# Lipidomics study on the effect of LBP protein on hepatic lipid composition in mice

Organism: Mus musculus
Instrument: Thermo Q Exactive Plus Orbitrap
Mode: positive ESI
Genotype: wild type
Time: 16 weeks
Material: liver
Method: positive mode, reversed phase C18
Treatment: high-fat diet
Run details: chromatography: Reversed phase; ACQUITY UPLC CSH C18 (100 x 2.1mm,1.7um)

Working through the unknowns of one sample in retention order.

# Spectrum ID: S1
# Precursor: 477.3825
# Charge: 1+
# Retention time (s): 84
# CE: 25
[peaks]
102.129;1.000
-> Small ions: 102.129 C6H16N+. Ranked ion formulas (unconfirmed): C27H49N4O3+ 0.25. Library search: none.

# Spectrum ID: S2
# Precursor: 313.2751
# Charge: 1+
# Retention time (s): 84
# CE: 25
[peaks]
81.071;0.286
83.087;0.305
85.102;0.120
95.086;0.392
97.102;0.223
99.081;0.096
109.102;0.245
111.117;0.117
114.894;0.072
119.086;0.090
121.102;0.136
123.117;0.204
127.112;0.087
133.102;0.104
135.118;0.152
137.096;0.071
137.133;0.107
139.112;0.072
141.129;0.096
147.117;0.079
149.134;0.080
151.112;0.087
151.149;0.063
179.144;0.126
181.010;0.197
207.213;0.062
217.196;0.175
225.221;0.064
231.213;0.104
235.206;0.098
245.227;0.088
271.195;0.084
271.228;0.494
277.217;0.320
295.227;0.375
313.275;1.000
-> Composition C19H37O3+; not identified further.
Peak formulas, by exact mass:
  81.071 C6H9+
  83.087 C6H11+
  85.102 C6H13+
  95.086 C7H11+
  97.102 C7H13+
  99.081 C6H11O+
  109.102 C8H13+
  111.117 C8H15+
  119.086 C9H11+ (C10H26O3 lost)
  121.102 C9H13+ (C10H24O3 lost)
  123.117 C9H15+ (C10H22O3 lost)
  127.112 C8H15O+ (C11H22O2 lost)
  133.102 C10H13+ (C9H24O3 lost)
  135.118 C10H15+ (C9H22O3 lost)
  137.133 C10H17+ (C9H20O3 lost)
  139.112 C9H15O+ (C10H22O2 lost)
  141.129 C9H17O+ (C10H20O2 lost)
  147.117 C11H15+ (C8H22O3 lost)
  149.134 C11H17+ (C8H20O3 lost)
  151.112 C10H15O+ (C9H22O2 lost)
  151.149 C11H19+ (C8H18O3 lost)
  207.213 C15H27+ (C4H10O3 lost)
  231.213 C17H27+ (C2H10O3 lost)
  313.275 C19H37O3+ precursor

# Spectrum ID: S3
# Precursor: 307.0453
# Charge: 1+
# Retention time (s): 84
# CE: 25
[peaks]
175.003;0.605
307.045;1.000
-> Neutral losses: C5H8O4 to 175.003. Ranked ion formulas (unconfirmed): C8H12N4O7P+ 0.46. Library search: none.

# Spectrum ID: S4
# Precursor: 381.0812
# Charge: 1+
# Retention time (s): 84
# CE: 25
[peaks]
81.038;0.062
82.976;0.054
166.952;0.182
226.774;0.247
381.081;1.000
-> Likely inorganic or metal-containing ion.

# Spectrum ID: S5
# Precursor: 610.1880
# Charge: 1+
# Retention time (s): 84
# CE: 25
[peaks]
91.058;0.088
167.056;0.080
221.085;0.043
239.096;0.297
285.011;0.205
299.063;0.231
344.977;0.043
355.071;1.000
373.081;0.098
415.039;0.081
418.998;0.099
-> Likely siloxane background ion.

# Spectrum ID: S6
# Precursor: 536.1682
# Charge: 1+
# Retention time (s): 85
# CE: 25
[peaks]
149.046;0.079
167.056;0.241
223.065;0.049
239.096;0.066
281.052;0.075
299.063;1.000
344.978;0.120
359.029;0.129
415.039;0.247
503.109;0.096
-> Likely siloxane background ion.

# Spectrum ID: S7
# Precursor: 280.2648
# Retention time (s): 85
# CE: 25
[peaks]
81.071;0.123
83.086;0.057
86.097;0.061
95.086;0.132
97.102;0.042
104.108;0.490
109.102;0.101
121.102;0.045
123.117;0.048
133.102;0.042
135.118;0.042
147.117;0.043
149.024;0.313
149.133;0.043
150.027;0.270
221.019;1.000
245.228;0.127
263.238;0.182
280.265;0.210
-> Tentative composition C18H34NO+. The spectrum may be mixed.

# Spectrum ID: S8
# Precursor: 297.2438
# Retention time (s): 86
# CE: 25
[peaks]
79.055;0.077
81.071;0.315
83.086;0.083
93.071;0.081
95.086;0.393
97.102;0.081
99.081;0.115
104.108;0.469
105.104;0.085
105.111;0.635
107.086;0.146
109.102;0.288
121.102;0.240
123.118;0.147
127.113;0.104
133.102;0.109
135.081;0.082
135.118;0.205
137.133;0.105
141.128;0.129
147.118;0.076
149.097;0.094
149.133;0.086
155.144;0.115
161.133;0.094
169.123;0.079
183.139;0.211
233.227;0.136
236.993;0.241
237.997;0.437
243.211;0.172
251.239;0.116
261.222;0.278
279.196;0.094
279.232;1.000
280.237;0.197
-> Tentative composition C18H33O3+.

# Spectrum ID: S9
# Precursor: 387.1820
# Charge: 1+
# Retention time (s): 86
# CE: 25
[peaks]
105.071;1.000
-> Tentative composition C22H27O6+.
Peak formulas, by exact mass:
  105.071 C8H9+

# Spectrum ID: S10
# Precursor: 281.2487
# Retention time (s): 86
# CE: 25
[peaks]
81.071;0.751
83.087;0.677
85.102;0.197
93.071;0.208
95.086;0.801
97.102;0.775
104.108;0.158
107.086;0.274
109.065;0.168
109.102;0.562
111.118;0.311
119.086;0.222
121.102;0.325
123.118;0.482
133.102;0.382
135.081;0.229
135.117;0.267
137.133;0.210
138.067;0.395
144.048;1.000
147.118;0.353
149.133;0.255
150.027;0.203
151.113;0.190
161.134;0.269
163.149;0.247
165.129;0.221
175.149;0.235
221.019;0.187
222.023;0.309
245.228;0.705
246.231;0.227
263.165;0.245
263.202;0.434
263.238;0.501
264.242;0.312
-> Composition C18H33O2+; not identified further. The spectrum may be mixed.
Peak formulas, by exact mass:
  81.071 C6H9+
  83.087 C6H11+ (C12H22O2 lost)
  85.102 C6H13+ (C12H20O2 lost)
  93.071 C7H9+ (C11H24O2 lost)
  95.086 C7H11+ (C11H22O2 lost)
  97.102 C7H13+ (C11H20O2 lost)
  107.086 C8H11+ (C10H22O2 lost)
  109.065 C7H9O+ (C11H24O lost)
  109.102 C8H13+ (C10H20O2 lost)
  111.118 C8H15+ (C10H18O2 lost)
  119.086 C9H11+ (C9H22O2 lost)
  121.102 C9H13+ (C9H20O2 lost)
  123.118 C9H15+ (C9H18O2 lost)
  133.102 C10H13+ (C8H20O2 lost)
  135.081 C9H11O+ (C9H22O lost)
  135.117 C10H15+ (C8H18O2 lost)
  137.133 C10H17+ (C8H16O2 lost)
  147.118 C11H15+ (C7H18O2 lost)
  149.133 C11H17+ (C7H16O2 lost)
  151.113 C10H15O+ (C8H18O lost)
  163.149 C12H19+ (C6H14O2 lost)
  165.129 C11H17O+ (C7H16O lost)
  245.228 C18H29+ (2 H2O lost)

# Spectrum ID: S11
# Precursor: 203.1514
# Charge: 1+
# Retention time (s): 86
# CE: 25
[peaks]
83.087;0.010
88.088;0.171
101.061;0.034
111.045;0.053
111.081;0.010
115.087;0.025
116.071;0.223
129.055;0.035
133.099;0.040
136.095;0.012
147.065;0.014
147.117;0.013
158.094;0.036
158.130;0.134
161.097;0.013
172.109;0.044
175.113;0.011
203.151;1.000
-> Tentatively Symmetric dimethylarginine, CN=C(NC)NCCCC(N)C(=O)O (C8H18N4O2, [M+H]+). Likely class: Carboxylic acids and derivatives.
Chance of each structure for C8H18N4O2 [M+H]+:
  Symmetric dimethylarginine, CN=C(NC)NCCCC(N)C(=O)O 50%
  N,N-dimethylarginine, [H]N=C(NCCCC(N)C(=O)O)N(C)C 12%
  other 38%
Peak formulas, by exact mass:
  83.087 C6H11+ (C2H8N4O2 lost)
  88.088 C3H10N3+ (C5H9NO2 lost)
  101.061 C5H9O2+ (C3H10N4 lost)
  111.045 C6H7O2+ (C2H12N4 lost)
  115.087 C5H11N2O+ (C3H8N2O lost)
  116.071 C5H10NO2+ (C3H9N3 lost)
  133.099 C5H13N2O2+ (C3H6N2 lost)
  158.094 C6H12N3O2+ (C2H7N lost)
  158.130 C7H16N3O+ (CH3NO lost)
  172.109 C7H14N3O2+ (CH5N lost)
  203.151 C8H19N4O2+ precursor

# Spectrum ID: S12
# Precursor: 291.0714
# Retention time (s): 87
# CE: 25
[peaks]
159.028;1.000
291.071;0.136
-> [M+Na]+ of C10H12N4O5, probably Inosine, O=c1nc[nH]c2c1ncn2C1OC(CO)C(O)C1O.
Chance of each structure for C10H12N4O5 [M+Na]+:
  Inosine, O=c1nc[nH]c2c1ncn2C1OC(CO)C(O)C1O 90%
  other 10%
Peak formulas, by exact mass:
  159.028 C5H4N4NaO+ (C5H8O4 lost)
  291.071 C10H12N4NaO5+ precursor

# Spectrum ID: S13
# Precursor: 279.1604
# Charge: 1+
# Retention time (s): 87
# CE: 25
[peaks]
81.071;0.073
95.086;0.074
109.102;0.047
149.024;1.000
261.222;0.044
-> Likely formula C16H22O4 ([M+H]+, ion C16H23O4+).
Chance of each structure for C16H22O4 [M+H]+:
  Dibutyl phthalate, CCCCOC(=O)c1ccccc1C(=O)OCCCC 30%
  Diisobutyl phthalate, CC(C)COC(=O)c1ccccc1C(=O)OCC(C)C 7%
  MEHP, CCCCC(CC)COC(=O)c1ccccc1C(=O)O 5%
  other 58%
Peak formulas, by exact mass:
  81.071 C6H9+ (C10H14O4 lost)
  95.086 C7H11+ (C9H12O4 lost)
  109.102 C8H13+ (C8H10O4 lost)
  149.024 C8H5O3+ (C8H18O lost)

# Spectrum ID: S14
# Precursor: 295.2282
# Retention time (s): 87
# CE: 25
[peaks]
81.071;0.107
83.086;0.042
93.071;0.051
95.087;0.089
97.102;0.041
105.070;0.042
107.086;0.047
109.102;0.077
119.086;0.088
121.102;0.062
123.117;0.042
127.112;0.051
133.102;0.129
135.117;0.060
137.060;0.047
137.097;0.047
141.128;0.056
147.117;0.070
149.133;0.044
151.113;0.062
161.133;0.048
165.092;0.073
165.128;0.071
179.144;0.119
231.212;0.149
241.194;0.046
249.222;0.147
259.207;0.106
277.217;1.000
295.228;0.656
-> Likely formula C18H30O3 ([M+H]+, ion C18H31O3+).

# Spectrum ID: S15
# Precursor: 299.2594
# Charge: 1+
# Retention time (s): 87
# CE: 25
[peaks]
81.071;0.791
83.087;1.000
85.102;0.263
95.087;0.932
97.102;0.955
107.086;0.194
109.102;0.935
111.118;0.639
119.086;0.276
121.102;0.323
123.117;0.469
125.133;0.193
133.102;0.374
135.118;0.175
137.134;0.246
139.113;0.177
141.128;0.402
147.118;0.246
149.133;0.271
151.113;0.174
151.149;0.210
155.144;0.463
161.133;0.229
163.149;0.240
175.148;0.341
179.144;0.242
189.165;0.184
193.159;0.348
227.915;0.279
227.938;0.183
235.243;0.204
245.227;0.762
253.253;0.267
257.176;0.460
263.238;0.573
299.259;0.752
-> Neutral losses: 3 H2O to 245.227, CH2O2 + H2O to 235.243. Ranked ion formulas (unconfirmed): C18H35O3+ 0.91. If C18H35O3+: assigned ions: 235.243 C17H31+, 163.149 C12H19+, 155.144 C10H19O+, 151.149 C11H19+, 151.113 C10H15O+, 149.133 C11H17+, 147.118 C11H15+, 141.128 C9H17O+, 139.113 C9H15O+, 137.134 C10H17+, 135.118 C10H15+, 133.102 C10H13+, 125.133 C9H17+, 123.117 C9H15+, 121.102 C9H13+, 119.086 C9H11+, 111.118 C8H15+, 109.102 C8H13+, 107.086 C8H11+, 97.102 C7H13+, 95.087 C7H11+, 85.102 C6H13+, 83.087 C6H11+, 81.071 C6H9+. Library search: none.

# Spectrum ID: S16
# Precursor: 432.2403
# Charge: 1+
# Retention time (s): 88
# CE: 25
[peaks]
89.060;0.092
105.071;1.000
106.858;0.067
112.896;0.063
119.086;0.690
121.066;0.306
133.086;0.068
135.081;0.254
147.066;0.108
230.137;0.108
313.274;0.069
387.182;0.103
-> Tentative composition C24H34NO6+.
Peak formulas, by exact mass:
  105.071 C8H9+
  119.086 C9H11+
  121.066 C8H9O+
  135.081 C9H11O+
  147.066 C6H11O4+
  387.182 C22H27O6+ (C2H7N lost)
